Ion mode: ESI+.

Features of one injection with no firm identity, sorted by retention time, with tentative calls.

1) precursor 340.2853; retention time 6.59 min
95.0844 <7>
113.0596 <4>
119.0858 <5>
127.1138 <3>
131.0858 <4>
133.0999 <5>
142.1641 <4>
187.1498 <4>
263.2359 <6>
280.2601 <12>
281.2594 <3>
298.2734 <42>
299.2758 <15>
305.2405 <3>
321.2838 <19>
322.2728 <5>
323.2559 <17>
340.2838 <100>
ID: Composition C20H38NO3+; not identified further.

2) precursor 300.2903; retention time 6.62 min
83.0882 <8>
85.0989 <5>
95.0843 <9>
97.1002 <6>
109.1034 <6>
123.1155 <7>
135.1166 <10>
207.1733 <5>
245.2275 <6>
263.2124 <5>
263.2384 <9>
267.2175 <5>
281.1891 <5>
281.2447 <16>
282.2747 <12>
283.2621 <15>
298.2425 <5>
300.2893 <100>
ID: Composition C18H38NO2+; not identified further.

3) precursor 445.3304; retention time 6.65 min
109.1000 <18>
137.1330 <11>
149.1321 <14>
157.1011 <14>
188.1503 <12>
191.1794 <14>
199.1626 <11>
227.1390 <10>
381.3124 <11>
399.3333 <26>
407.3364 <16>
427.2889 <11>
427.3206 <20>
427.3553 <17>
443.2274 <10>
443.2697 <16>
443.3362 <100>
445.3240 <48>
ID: Tentative composition C28H45O4+.

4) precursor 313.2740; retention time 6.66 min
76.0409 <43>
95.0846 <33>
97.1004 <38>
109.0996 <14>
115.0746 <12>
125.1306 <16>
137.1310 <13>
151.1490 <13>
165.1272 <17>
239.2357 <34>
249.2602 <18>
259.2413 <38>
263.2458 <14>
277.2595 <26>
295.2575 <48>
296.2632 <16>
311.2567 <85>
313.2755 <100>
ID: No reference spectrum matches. No confident formula. Losses from the precursor: 3 H2O to 259.2413. Small ions: 97.1004 C7H13+.

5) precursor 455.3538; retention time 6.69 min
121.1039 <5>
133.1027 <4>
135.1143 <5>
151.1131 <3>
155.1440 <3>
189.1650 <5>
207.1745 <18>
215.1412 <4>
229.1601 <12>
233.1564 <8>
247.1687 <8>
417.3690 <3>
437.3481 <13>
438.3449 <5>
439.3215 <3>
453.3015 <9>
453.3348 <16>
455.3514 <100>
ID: Composition C30H47O3+; not identified further. A better scan would help confirm this.

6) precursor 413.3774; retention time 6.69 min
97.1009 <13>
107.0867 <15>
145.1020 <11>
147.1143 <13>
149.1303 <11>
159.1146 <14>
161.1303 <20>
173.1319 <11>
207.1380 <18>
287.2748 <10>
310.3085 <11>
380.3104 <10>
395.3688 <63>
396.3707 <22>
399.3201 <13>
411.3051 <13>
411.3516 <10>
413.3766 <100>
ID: Composition C29H49O+; not identified further.

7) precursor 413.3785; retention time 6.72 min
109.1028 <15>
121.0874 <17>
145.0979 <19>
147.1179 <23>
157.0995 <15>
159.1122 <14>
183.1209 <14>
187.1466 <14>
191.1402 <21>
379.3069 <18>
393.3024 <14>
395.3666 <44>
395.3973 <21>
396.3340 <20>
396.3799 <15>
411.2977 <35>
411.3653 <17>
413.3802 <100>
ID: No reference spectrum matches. No confident formula. Losses from the precursor: H2O to 395.3666.

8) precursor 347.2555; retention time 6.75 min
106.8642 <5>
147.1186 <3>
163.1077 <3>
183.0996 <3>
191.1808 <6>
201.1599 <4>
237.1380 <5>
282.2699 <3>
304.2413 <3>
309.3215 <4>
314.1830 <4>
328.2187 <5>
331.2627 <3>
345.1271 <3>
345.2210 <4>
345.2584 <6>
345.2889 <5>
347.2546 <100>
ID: Composition C20H36NaO3+; not identified further. This ion alone may not settle the call.

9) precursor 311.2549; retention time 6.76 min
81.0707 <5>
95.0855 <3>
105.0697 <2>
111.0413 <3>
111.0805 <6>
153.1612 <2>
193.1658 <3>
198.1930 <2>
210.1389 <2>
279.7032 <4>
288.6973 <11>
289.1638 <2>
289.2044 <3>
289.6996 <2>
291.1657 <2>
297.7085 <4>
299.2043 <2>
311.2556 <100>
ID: Composition C17H36NaO3+; not identified further. This ion alone may not settle the call.

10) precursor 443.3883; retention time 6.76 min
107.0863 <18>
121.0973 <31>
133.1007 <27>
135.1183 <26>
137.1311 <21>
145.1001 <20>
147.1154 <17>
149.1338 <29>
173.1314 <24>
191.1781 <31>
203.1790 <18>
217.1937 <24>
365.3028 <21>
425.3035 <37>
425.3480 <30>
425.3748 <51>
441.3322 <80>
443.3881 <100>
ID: Composition C30H51O2+; not identified further.

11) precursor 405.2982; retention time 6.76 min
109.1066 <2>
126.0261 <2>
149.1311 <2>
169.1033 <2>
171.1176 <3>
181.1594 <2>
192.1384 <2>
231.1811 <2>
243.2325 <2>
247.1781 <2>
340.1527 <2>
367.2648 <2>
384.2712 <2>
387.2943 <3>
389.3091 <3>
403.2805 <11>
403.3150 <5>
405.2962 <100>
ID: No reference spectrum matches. No confident formula.

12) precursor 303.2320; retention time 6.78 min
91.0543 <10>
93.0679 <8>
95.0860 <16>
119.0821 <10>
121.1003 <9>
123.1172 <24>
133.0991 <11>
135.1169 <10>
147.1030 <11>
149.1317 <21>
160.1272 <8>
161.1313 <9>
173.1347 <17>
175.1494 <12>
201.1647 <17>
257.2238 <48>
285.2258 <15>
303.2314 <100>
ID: Composition C20H31O2+; not identified further.

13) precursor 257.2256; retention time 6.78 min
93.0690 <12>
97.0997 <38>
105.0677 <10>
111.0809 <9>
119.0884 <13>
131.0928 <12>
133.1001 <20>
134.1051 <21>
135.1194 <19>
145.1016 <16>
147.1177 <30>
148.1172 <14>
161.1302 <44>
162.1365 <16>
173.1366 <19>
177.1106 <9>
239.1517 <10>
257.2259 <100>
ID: Composition C19H29+; not identified further. A better scan would help confirm this.

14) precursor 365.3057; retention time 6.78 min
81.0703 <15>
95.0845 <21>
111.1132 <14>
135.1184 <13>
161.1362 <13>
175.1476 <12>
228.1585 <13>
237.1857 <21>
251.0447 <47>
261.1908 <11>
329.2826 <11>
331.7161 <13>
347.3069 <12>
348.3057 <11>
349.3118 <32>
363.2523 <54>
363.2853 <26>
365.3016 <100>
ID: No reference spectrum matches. No confident formula. Small ions: 81.0703 C6H9+.

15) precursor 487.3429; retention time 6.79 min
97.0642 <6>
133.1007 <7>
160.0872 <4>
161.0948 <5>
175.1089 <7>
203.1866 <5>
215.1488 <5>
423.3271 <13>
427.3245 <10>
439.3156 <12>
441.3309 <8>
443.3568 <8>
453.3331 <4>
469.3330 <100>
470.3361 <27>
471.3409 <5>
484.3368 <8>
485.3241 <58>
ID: Tentative composition C30H47O5+. A better scan would help confirm this.
